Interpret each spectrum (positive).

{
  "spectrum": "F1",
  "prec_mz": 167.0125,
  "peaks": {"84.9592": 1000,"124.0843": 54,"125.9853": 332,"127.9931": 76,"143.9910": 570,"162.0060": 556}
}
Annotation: Likely calcium adduct ion: CaC5H7N2O2+. (p = 0.86). Eluted at 7.1 min.

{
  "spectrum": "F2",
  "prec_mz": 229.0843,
  "peaks": {"87.0287": 20,"115.0526": 20,"128.9484": 18,"136.0036": 22,"145.0634": [22, "C10H9O+"],"153.0699": [22, "C12H9+"],"153.1997": 30,"159.0419": 19,"160.0490": 29,"161.0940": 21,"163.9403": 24,"173.0928": 21,"175.0387": [130, "C10H7O3+"],"176.0405": 24,"183.0791": [42, "C13H11O+"],"187.0413": 40,"196.9027": 18,"201.0540": [18, "C12H9O3+"],"213.0525": [73, "C13H9O3+"],"214.0613": 132,"216.0811": 36,"229.0851": [1000, "precursor"]}
}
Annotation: Ion C14H13O3+, likely [M+H]+ of C14H12O3; structure open. This scan alone may not settle the call. (p = 0.91). Eluted at 7.3 min.
Ranked candidates for C14H12O3 [M+H]+: 17% Seselin, CC1(C)C=Cc2c(ccc3ccc(=O)oc23)O1; 10% Xanthyletin, CC1(C)C=Cc2cc3ccc(=O)oc3cc2O1; 73% none of these

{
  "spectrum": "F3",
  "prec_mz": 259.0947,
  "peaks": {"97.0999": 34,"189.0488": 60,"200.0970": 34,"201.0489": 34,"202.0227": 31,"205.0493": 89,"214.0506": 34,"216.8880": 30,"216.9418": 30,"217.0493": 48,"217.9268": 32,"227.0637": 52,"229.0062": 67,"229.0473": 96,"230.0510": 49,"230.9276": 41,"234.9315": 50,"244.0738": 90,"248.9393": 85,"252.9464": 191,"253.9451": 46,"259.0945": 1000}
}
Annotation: Ion formula C15H15O4+; adduct and structure open. This scan alone may not settle the call. Eluted at 7.3 min.

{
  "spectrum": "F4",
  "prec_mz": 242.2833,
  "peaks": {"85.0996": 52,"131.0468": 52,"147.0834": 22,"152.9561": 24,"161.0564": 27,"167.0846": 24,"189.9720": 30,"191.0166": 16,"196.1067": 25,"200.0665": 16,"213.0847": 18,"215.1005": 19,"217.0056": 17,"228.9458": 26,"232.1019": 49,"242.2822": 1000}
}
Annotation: Best ion formula, uncertain: C16H36N+. Eluted at 7.4 min.

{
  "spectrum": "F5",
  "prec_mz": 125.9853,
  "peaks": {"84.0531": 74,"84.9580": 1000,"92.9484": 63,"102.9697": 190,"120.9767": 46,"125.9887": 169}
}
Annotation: Likely calcium adduct ion: CaC3H4NO2+. (p = 0.89). Eluted at 7.4 min.

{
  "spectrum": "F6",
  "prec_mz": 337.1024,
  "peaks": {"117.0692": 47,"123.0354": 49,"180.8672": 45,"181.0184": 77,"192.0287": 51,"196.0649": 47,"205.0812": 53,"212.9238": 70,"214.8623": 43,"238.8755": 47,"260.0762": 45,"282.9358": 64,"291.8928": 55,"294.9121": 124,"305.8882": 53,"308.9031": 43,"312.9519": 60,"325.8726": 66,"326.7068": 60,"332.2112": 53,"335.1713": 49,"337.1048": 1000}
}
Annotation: Best ion formula, uncertain: C18H18NaO5+. This ion alone may not settle the call. Eluted at 7.5 min.

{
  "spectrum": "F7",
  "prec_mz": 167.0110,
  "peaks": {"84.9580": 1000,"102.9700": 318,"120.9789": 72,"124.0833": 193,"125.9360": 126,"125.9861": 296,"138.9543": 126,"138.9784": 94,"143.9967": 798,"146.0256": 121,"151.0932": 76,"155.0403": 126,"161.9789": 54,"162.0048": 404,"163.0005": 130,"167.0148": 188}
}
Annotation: Likely calcium adduct ion: CaC5H7N2O2+. (p = 0.86). Eluted at 7.6 min.

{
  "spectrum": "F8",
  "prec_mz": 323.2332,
  "peaks": {"98.9830": [1000, "H4O4P+"],"113.1308": 100,"116.9924": 119}
}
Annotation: [M+H]+ of C16H35O4P; best candidate, uncertain: Bis(2-ethylhexyl) phosphate, CCCCC(CC)COP(=O)(O)OCC(CC)CCCC. Class: Organic phosphoric acids and derivatives. (p = 0.62). Eluted at 7.8 min.
Ranked candidates for C16H35O4P [M+H]+: 62% Bis(2-ethylhexyl) phosphate, CCCCC(CC)COP(=O)(O)OCC(CC)CCCC; 38% none of these

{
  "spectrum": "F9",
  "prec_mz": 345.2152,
  "peaks": {"101.0698": 19,"120.9647": 88,"138.9718": 17,"189.0530": 17,"205.0044": 19,"228.9101": 15,"230.0062": 15,"232.9233": 17,"233.0903": [381, "C8H19NaO4P+"],"233.1266": [16, "C9H23NaO3P+"],"234.0903": 44,"248.9399": 17,"251.1009": 60,"251.9413": 15,"278.9453": 18,"293.0759": 15,"297.9628": 22,"300.9133": 20,"303.0931": 19,"315.7207": 22,"332.3883": 24,"345.2161": [1000, "precursor"]}
}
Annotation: Likely Bis(2-ethylhexyl) phosphate, CCCCC(CC)COP(=O)(O)OCC(CC)CCCC (C16H35O4P, [M+Na]+). Class: Organic phosphoric acids and derivatives. This scan alone may not settle the call. (p = 0.84). Eluted at 7.8 min.
Ranked candidates for C16H35O4P [M+Na]+: 84% Bis(2-ethylhexyl) phosphate, CCCCC(CC)COP(=O)(O)OCC(CC)CCCC; 16% none of these

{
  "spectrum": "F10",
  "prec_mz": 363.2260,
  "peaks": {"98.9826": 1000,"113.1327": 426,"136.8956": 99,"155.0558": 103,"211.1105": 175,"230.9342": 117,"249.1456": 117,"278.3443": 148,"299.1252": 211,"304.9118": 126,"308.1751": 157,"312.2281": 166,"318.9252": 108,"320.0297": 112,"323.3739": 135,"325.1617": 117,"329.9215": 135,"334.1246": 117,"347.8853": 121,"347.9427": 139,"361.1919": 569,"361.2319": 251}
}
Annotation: Best ion formula, uncertain: C16H37NaO5P+. This ion alone may not settle the call. Some main peaks are unassigned, so the spectrum may be mixed. Eluted at 7.8 min.

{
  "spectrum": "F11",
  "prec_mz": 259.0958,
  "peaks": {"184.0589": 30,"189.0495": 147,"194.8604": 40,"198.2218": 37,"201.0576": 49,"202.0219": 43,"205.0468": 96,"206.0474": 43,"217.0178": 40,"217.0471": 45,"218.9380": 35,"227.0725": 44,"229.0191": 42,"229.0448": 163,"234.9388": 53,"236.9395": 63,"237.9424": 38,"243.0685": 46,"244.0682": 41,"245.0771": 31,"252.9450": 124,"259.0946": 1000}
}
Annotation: Best ion formula, uncertain: C15H15O4+. Eluted at 7.9 min.

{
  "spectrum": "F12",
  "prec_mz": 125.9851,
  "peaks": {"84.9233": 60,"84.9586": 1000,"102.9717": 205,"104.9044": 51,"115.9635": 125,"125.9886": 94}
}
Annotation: Likely calcium adduct ion: CaC3H4NO2+. (p = 0.74). Eluted at 7.9 min.

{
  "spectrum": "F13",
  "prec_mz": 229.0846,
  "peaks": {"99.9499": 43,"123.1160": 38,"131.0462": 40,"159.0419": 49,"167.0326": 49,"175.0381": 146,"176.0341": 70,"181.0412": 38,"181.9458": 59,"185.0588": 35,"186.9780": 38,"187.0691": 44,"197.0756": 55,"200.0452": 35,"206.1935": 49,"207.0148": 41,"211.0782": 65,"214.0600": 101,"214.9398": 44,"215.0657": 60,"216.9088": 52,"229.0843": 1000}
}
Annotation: Ion formula C14H13O3+; adduct and structure open. This scan alone may not settle the call. Eluted at 8.0 min.

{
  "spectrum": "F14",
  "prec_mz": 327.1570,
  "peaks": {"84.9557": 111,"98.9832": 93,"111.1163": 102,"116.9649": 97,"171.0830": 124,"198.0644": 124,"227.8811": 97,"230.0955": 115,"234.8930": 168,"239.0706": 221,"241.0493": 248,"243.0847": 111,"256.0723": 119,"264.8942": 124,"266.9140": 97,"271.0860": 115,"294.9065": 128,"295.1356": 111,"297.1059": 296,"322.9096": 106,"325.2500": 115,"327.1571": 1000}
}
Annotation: Ion formula C20H23O4+; adduct and structure open. This scan alone may not settle the call. Eluted at 8.0 min.

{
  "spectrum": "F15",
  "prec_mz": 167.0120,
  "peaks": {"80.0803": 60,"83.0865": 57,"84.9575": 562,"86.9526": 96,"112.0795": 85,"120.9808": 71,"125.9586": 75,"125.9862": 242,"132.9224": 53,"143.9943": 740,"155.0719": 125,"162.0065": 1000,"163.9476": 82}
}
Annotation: Likely calcium adduct ion: CaC5H7N2O2+. This scan alone may not settle the call. (p = 0.83). Eluted at 8.2 min.

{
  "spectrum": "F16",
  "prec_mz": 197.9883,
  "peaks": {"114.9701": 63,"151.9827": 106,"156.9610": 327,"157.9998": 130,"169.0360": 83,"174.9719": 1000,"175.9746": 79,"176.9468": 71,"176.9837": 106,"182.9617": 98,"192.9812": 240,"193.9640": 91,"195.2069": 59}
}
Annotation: Likely inorganic or metal-containing ion. (p = 0.80). Eluted at 8.2 min.

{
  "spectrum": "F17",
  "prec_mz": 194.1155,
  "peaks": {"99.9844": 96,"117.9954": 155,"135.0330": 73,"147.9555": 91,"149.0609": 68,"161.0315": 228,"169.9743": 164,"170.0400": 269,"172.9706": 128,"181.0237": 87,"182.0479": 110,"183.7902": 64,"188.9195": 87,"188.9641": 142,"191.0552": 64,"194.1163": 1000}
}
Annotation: Best ion formula, uncertain: C11H16NO2+. This scan alone may not settle the call. Eluted at 8.3 min.

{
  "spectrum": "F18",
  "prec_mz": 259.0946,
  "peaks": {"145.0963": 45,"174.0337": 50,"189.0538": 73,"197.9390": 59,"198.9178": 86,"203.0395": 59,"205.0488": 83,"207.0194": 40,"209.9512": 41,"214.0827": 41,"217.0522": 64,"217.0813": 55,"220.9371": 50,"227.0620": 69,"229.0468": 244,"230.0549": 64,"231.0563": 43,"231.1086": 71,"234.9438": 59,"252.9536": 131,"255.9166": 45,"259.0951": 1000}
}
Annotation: Ion formula C15H15O4+; adduct and structure open. This scan alone may not settle the call. Eluted at 8.4 min.

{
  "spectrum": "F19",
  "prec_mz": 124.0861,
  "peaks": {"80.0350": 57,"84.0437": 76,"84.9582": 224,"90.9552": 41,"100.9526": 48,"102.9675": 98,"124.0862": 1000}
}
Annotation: Best ion formula, uncertain: C6H10N3+. This scan alone may not settle the call. Eluted at 8.5 min.

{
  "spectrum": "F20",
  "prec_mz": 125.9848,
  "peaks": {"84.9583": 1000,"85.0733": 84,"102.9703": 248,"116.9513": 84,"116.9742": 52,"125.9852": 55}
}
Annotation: Likely inorganic or metal-containing ion. (p = 0.80). Eluted at 8.5 min.

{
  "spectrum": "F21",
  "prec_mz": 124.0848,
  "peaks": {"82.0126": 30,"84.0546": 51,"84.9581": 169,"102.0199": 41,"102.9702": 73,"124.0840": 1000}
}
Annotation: Small ions: 84.0546 C3H6N3+. Eluted at 8.5 min.

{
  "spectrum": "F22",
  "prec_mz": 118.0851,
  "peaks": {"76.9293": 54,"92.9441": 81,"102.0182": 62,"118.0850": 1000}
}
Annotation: Ion formula C5H12NO2+; adduct and structure open. This scan alone may not settle the call. Eluted at 8.5 min.

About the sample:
Organism: Citrus sinensis
MS platform: maXis 4G
Preparation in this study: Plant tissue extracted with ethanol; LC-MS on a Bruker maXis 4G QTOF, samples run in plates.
Hlb disease rating: 3.5
Genotype: rootstock: Sour Orange
Health: Sick
Material: Leaf
Strain: Parson Brown
Project: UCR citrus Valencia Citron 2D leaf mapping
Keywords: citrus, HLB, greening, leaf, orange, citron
